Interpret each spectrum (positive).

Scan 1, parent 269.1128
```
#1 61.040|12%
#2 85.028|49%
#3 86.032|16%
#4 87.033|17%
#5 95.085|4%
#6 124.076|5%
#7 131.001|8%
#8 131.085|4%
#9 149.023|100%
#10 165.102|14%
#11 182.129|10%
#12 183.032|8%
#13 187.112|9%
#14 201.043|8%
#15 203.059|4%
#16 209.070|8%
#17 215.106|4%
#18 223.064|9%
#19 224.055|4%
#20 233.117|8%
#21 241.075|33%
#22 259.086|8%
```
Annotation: Best ion formula, uncertain: C12H17N2O5+. It comes off at 120 s.
Fragment ions: 85.028 = C4H5O2+ | 95.085 = C7H11+ | 124.076 = C7H10NO+ | 131.085 = C10H11+ | 149.023 = C8H5O3+ | 165.102 = C9H13N2O+ | 224.055 = C10H10NO5+

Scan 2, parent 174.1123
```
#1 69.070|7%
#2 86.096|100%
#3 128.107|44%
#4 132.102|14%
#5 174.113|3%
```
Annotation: [M+H]+ of C8H15NO3; a weak lead is N-acetyl-l-leucine, CC(=O)NC(CC(C)C)C(=O)O or something close to it. Class: Carboxylic acids and derivatives. It comes off at 121 s.
Fragment ions: 69.070 = C5H9+ | 86.096 = C5H12N+ | 128.107 = C7H14NO+ | 132.102 = C6H14NO2+ | 174.113 = C8H16NO3+ precursor
Chance of each structure for C8H15NO3 [M+H]+: N-acetyl-l-leucine, CC(=O)NC(CC(C)C)C(=O)O (63%) | N-Acetyl-allo-isoleucine, CCC(C)C(NC(C)=O)C(=O)O (6%) | N-acetyl-d-norleucine, CCCCC(NC(C)=O)C(=O)O (6%) | something else (25%)

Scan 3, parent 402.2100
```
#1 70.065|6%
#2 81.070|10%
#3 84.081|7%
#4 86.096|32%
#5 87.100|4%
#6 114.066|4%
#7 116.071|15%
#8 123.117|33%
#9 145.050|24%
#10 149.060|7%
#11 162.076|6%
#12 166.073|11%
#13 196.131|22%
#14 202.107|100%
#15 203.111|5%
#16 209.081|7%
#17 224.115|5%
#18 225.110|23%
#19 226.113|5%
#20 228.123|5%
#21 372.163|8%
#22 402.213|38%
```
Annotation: Ion C19H32NO8+, likely [M+H]+ of C19H31NO8; structure open. Class: Carboxylic acids and derivatives. It comes off at 121 s.
Fragment ions: 70.065 = C4H8N+ | 81.070 = C6H9+ | 84.081 = C5H10N+ | 86.096 = C5H12N+ | 116.071 = C5H10NO2+ | 123.117 = C9H15+ | 145.050 = C6H9O4+ | 149.060 = C9H9O2+ | 162.076 = C6H12NO4+ | 202.107 = C9H16NO4+ | 209.081 = C11H13O4+ | 228.123 = C11H18NO4+ | 372.163 = C17H26NO8+ | 402.213 = C19H32NO8+ precursor
Chance of each structure for C19H31NO8 [M+H]+: CC1(C)CC(OC(=O)CCC(=O)O)CC(C)(C)N1CCOC(=O)CCC(=O)O (in silico) (22%) | something else (78%)

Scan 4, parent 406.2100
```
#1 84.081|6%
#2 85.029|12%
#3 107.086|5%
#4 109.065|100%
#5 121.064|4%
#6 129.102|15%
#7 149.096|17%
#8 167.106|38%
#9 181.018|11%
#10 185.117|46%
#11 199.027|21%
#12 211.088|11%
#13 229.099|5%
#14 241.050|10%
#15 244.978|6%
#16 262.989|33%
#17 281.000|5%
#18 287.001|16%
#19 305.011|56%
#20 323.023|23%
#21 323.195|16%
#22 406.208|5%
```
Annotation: Low-mass fragments fit 129.102 C6H13N2O+, 109.065 C7H9O+, 85.029 C4H5O2+, 84.081 C5H10N+. It comes off at 122 s.

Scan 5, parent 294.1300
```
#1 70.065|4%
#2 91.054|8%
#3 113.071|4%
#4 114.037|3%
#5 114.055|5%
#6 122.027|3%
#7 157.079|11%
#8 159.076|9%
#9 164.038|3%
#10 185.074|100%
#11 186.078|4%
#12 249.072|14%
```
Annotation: Losses from the precursor: C2H7N to 249.072. Low-mass fragments fit 159.076 C6H11N2O3+, 91.054 C7H7+. Candidate ion formulas, none certain: C11H24N3O2S2+, score 0.29. It comes off at 122 s.

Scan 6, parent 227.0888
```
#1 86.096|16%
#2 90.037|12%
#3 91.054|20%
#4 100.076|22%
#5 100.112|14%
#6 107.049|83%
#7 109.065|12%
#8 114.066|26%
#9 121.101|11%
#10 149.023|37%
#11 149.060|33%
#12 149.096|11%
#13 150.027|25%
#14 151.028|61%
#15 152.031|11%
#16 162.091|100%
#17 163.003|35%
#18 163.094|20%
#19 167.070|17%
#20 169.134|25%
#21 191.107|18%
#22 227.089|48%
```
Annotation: Low-mass fragments fit 114.066 C4H8N3O+, 91.054 C7H7+. It comes off at 123 s.

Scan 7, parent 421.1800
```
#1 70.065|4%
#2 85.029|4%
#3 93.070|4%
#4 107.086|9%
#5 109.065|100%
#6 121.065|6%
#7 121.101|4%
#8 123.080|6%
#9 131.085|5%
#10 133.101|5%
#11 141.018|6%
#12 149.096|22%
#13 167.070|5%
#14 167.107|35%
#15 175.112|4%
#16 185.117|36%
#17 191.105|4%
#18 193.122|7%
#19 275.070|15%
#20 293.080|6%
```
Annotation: Low-mass fragments fit 149.096 C10H13O+, 131.085 C10H11+, 123.080 C8H11O+, 121.065 C8H9O+, 109.065 C7H9O+, 107.086 C8H11+. It comes off at 123 s.

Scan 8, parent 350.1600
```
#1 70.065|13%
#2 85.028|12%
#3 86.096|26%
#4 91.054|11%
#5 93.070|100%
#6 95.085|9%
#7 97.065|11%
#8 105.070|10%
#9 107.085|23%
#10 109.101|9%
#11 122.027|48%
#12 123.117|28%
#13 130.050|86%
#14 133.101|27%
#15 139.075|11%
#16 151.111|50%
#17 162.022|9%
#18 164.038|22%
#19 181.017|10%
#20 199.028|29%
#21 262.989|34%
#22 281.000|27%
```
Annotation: Low-mass fragments fit 133.101 C10H13+, 130.050 C5H8NO3+, 123.117 C9H15+, 109.101 C8H13+, 107.085 C8H11+, 105.070 C8H9+, 97.065 C6H9O+, 95.085 C7H11+, 93.070 C7H9+, 91.054 C7H7+, 86.096 C5H12N+, 85.028 C4H5O2+, 70.065 C4H8N+. It comes off at 123 s.

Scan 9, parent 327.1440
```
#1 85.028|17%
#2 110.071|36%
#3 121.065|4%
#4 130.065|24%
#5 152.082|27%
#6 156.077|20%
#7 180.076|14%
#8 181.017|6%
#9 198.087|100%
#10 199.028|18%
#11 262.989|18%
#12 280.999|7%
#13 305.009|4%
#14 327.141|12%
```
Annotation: Low-mass fragments fit 156.077 C6H10N3O2+, 152.082 C7H10N3O+, 130.065 C9H8N+, 110.071 C5H8N3+, 85.028 C4H5O2+. It comes off at 124 s.

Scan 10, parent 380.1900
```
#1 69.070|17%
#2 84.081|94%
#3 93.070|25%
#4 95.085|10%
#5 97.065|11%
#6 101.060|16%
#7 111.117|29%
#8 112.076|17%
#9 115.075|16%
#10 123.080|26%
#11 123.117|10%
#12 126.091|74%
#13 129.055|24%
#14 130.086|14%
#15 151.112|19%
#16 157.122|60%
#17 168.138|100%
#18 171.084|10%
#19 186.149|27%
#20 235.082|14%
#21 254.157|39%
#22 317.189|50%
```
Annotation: Best ion formula, uncertain: C16H30NO9+. A better scan would help confirm this. It comes off at 125 s.
Fragment ions: 69.070 = C5H9+ | 93.070 = C7H9+ | 95.085 = C7H11+ | 97.065 = C6H9O+ | 101.060 = C5H9O2+ | 111.117 = C8H15+ | 115.075 = C6H11O2+ | 123.080 = C8H11O+ | 123.117 = C9H15+ | 129.055 = C6H9O3+ | 151.112 = C10H15O+ | 157.122 = C9H17O2+ | 168.138 = C10H18NO+ | 186.149 = C10H20NO2+

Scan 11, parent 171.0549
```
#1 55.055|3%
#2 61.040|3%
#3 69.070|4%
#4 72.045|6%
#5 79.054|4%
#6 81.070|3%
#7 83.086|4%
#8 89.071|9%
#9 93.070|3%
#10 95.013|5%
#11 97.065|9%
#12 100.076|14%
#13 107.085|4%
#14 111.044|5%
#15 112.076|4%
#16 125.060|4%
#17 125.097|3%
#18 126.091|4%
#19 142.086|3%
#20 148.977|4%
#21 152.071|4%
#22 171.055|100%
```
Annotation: Low-mass fragments fit 107.085 C8H11+, 93.070 C7H9+, 89.071 C3H9N2O+, 79.054 C6H7+, 55.055 C4H7+. It comes off at 125 s.

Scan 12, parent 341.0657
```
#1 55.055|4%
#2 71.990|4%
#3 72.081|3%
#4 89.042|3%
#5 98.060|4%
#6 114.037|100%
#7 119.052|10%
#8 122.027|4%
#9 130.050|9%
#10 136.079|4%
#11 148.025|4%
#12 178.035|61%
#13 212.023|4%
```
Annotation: [M+H]+ of C11H20N2O4S3; best candidate, uncertain: Thujan-3-ol, CC(=O)NC(CSC(S)=NCCCC[S+](C)[O-])C(=O)O. Class: Carboxylic acids and derivatives. It comes off at 126 s.
Fragment ions: 114.037 = C5H8NS+ | 119.052 = C5H11OS+ | 130.050 = C5H8NO3+ | 136.079 = C5H14NOS+ | 148.025 = C5H10NS2+ | 178.035 = C6H12NOS2+ | 212.023 = C6H14NOS3+
Chance of each structure for C11H20N2O4S3 [M+H]+: Thujan-3-ol, CC(=O)NC(CSC(S)=NCCCC[S+](C)[O-])C(=O)O (63%) | something else (37%)

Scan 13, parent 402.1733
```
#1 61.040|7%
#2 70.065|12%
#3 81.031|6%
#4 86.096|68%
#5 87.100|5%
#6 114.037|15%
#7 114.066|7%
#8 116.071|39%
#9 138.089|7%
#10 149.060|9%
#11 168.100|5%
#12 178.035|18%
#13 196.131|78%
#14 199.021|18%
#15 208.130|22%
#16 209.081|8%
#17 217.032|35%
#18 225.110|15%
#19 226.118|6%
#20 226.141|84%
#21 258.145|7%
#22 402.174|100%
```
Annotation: Best ion formula, uncertain: C16H29NNaO9+. It comes off at 127 s.
Fragment ions: 70.065 = C4H8N+ | 81.031 = C3H6NaO+ | 86.096 = C5H12N+ | 116.071 = C5H10NO2+ | 138.089 = C6H13NNaO+ | 149.060 = C9H9O2+ | 168.100 = C7H15NNaO2+ | 178.035 = C5H8NO6+ | 196.131 = C9H19NNaO2+ | 199.021 = C6H8NaO6+ | 208.130 = C10H19NNaO2+ | 209.081 = C11H13O4+ | 217.032 = C6H10NaO7+ | 225.110 = C10H18NaO4+ | 226.141 = C10H21NNaO3+ | 402.174 = C16H29NNaO9+ precursor

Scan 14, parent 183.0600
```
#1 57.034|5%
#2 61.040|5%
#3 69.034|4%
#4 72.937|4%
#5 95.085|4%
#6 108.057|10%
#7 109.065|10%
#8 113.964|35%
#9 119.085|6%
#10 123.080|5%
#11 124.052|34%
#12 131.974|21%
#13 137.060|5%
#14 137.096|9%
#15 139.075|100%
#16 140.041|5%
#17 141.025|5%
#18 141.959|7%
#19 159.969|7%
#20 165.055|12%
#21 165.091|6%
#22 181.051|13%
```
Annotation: Low-mass fragments fit 123.080 C8H11O+, 109.065 C7H9O+, 57.034 C3H5O+. It comes off at 127 s.

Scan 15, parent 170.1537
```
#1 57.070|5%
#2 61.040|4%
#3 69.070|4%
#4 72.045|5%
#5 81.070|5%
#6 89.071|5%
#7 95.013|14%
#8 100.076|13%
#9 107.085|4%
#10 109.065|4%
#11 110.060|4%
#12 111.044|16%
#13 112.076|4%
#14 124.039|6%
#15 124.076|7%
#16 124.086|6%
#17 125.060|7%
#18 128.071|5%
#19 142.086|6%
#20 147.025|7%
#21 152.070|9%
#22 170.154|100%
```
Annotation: Ion C10H20NO+, likely [M+H]+ of C10H19NO; structure open. It comes off at 127 s.

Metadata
Sample origin: Homo sapiens
Acquired on: Q Exactive
Preparation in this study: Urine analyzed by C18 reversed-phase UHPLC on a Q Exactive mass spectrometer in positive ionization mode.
This injection: material: urine; method: C18 RP-UHPLC positive mode, Q Exactive; clinical group: type 1 diabetes
Dataset: SEED Grants - - Urine
Accession: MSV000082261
